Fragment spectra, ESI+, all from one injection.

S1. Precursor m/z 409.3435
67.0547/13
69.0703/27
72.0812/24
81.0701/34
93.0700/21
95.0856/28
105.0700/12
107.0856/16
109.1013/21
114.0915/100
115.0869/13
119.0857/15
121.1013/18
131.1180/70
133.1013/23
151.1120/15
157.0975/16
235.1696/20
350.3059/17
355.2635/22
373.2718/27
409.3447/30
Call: C24H45N2O3+; most likely C24H44N2O3 as [M+H]+. No structure assigned. Retention time: 4.8 min.

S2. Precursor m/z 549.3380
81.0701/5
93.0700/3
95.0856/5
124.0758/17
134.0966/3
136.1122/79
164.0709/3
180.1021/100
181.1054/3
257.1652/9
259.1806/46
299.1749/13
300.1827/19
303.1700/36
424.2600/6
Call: Fragments with one fitting formula: 136.1122 C9H14N+, 81.0701 C6H9+. Retention time: 4.8 min.

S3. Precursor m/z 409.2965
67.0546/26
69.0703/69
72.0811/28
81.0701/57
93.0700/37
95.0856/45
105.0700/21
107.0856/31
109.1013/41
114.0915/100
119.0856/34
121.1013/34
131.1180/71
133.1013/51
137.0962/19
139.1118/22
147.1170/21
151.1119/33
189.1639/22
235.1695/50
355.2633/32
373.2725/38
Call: Tentative composition C24H41O5+. Retention time: 4.8 min.

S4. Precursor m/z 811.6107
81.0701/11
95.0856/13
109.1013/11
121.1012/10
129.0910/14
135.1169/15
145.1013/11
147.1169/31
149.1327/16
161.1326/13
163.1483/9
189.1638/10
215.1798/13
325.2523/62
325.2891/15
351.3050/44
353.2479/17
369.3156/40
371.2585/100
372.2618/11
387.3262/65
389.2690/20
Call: Fragments with one fitting formula: 161.1326 C12H17+, 149.1327 C11H17+, 147.1169 C11H15+, 135.1169 C10H15+, 95.0856 C7H11+. Retention time: 4.8 min.

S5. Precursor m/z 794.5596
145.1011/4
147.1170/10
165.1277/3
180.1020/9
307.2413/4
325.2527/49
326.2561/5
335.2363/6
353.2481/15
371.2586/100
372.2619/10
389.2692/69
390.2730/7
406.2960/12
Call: C48H76NO8+; most likely C24H36O4 as [2M+NH4]+. No structure assigned. Another ion of the same compound would help confirm this. Retention time: 4.8 min.

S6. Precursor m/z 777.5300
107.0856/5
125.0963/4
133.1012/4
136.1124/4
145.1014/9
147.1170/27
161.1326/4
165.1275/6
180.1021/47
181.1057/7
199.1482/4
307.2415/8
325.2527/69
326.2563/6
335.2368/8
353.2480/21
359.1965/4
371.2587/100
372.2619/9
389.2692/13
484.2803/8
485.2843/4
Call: Tentative composition C48H73O8+. Retention time: 4.8 min.

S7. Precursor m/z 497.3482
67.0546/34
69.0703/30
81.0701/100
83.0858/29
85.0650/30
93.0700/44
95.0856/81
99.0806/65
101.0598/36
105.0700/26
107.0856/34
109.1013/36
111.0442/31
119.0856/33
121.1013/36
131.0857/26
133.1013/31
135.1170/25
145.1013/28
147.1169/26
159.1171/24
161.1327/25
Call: Fragments with one fitting formula: 109.1013 C8H13+, 107.0856 C8H11+, 95.0856 C7H11+, 93.0700 C7H9+, 81.0701 C6H9+. Candidate ion formulas, none certain: C28H49O7+ (100% of fragment height). Retention time: 4.9 min.

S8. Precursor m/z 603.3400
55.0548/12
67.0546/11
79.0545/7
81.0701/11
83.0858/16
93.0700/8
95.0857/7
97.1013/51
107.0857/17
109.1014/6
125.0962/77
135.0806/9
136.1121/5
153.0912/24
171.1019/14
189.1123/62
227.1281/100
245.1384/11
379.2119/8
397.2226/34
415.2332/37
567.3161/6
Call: Tentative composition C30H51O12+. Retention time: 4.9 min.

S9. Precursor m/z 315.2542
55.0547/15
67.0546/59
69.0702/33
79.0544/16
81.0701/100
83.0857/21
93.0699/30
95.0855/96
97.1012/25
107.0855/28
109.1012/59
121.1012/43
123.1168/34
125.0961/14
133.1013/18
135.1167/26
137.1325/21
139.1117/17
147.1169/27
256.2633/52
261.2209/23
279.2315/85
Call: A weak lead: FA 18:1;O2, C18H34O4, [M+H]+. Retention time: 4.9 min.

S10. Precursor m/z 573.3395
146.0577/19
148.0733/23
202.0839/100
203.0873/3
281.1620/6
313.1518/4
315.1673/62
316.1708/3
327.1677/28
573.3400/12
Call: Tentative composition C31H50NaO8+. Another ion of the same compound would help confirm this. Retention time: 4.9 min.

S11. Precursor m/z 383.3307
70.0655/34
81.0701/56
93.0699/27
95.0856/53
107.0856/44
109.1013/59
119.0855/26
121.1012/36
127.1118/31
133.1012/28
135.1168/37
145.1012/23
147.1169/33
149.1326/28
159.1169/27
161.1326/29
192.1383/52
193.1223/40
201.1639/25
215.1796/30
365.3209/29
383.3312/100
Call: Precursor loses H2O to 365.3209. Fragments with one fitting formula: 135.1168 C10H15+, 109.1013 C8H13+, 107.0856 C8H11+, 95.0856 C7H11+, 81.0701 C6H9+. Retention time: 4.9 min.

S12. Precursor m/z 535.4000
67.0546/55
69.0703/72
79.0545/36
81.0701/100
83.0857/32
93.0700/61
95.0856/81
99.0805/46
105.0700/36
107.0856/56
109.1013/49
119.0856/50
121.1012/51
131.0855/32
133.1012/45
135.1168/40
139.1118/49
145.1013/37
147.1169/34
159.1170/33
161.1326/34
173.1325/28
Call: C32H55O6+; most likely C32H54O6 as [M+H]+. No structure assigned. Retention time: 4.9 min.
Candidates for C32H54O6 [M+H]+, with the chance of each: C=CC=CC(C)C1OC(=O)CCC=CC(C)C(O)CC(O)C=CC(C)C(O)C(C)CC(C)CCC(O)C1C 21% | C=CC=CC(C)C(O)C(C)C1CCC(C)CC(C)C(O)C(C)C=CC(O)CC(O)C(C)C=CCCC(=O)O1 3% | not listed 76%

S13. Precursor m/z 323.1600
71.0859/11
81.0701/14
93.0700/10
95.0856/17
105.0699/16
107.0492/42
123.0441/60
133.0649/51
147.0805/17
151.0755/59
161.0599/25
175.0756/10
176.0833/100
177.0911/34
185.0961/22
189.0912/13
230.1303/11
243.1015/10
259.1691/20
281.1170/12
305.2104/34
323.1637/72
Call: Fragments with one fitting formula: 105.0699 C8H9+, 95.0856 C7H11+, 93.0700 C7H9+, 81.0701 C6H9+, 71.0859 C5H11+. Candidate ion formulas, none certain: C16H23N2O5+ (86% of fragment height). Retention time: 4.9 min.

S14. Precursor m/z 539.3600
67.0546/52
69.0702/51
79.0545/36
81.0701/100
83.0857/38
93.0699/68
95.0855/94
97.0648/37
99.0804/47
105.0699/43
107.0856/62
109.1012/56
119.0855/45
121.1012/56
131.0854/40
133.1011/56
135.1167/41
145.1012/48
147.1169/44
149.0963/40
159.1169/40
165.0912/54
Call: Tentative composition C30H51O8+. Another ion of the same compound would help confirm this. Retention time: 4.9 min.

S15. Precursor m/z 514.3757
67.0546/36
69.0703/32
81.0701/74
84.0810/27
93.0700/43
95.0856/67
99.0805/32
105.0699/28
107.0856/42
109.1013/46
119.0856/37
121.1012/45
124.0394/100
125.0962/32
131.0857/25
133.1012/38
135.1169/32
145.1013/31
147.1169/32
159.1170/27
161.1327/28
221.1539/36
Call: Fragments with one fitting formula: 109.1013 C8H13+, 107.0856 C8H11+, 95.0856 C7H11+, 93.0700 C7H9+, 81.0701 C6H9+. Retention time: 5.0 min.

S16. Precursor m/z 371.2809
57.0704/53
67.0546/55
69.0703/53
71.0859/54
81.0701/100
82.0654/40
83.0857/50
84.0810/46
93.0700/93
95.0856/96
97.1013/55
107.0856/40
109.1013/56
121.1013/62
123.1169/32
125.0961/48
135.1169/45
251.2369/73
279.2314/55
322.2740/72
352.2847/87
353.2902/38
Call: Fragments with one fitting formula: 109.1013 C8H13+, 95.0856 C7H11+, 93.0700 C7H9+, 81.0701 C6H9+, 67.0546 C5H7+. Candidate ion formulas, none certain: C22H35N4O+ (94% of fragment height). Retention time: 5.0 min.

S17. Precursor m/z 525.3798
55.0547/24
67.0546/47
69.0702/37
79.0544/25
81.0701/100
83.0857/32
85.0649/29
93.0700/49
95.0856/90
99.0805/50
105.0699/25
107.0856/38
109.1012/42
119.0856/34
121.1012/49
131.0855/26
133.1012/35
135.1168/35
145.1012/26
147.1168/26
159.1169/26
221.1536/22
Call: Tentative composition C30H53O7+. Retention time: 5.0 min.
Candidates for C30H52O7 [M+H]+, with the chance of each: Cubensic acid, CCC(C)CC(C=C(C)C(O)C(C)C=CC(O)C(C)C=CC(O)C(C)C=C(C)C(O)C(C)C(=O)O)CO 10% | not listed 90%

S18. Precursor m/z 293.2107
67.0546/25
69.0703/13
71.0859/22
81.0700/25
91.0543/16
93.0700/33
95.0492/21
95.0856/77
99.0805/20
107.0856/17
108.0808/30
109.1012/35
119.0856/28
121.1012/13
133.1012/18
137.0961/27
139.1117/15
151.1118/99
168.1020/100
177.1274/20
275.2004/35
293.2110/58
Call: Precursor loses H2O to 275.2004. Composition C18H29O3+; not identified further. Class: Fatty Acyls. Retention time: 5.0 min.

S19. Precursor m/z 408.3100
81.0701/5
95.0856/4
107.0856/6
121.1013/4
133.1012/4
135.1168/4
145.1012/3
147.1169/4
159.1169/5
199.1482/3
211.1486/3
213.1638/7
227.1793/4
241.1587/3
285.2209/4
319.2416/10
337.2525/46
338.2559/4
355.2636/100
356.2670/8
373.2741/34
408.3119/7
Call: Precursor loses H2O + NH3 to 373.2741. [M+NH4]+ of C24H38O4; a weak lead is 7alpha-hydroxy-3-oxo-5beta-cholan-24-oate, CC(CCC(=O)O)C1CCC2C3C(O)CC4CC(=O)CCC4(C)C3CCC12C or something close to it. Retention time: 5.0 min.
Candidates for C24H38O4 [M+NH4]+, with the chance of each: Apocholic acid, CC(CCC(=O)O)C1CCC2=C3CCC4CC(O)CCC4(C)C3CC(O)C21C 30% | 7alpha-hydroxy-3-oxo-5beta-cholan-24-oate, CC(CCC(=O)O)C1CCC2C3C(O)CC4CC(=O)CCC4(C)C3CCC12C 12% | not listed 58%

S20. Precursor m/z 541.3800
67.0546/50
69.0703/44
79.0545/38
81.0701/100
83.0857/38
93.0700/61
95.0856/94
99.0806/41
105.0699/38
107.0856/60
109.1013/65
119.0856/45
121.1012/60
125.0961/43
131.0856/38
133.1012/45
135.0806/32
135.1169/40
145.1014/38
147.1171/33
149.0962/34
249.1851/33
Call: Fragments with one fitting formula: 109.1013 C8H13+, 107.0856 C8H11+, 95.0856 C7H11+, 93.0700 C7H9+, 81.0701 C6H9+. Candidate ion formulas, none certain: C34H54O3P+ (100% of fragment height). Retention time: 5.0 min.

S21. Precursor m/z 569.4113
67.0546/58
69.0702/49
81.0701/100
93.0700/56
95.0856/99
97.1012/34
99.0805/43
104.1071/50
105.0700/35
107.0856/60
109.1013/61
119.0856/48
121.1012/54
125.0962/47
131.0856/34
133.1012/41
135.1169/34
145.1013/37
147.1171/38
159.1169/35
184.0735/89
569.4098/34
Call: Fragments with one fitting formula: 109.1013 C8H13+, 107.0856 C8H11+, 95.0856 C7H11+, 81.0701 C6H9+, 67.0546 C5H7+. Retention time: 5.0 min.

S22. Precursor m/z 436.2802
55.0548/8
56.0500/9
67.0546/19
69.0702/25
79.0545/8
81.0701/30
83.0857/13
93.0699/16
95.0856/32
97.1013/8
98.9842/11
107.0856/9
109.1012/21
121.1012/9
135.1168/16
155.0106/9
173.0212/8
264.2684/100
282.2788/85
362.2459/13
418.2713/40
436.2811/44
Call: Precursor loses H2O to 418.2713. Probably LPE O-16:2, C21H42NO6P, as [M+H]+. Retention time: 5.0 min.

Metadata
Organism: Homo sapiens
Instrument: Q Exactive
Sample: extract: ethanol-water (9:1); clinical group: healthy; method: C18 positive ESI, Q Exactive; material: feces
Project: Amerindians UrbanizationGradient
Keywords: feces, urine, skin, urban
Repository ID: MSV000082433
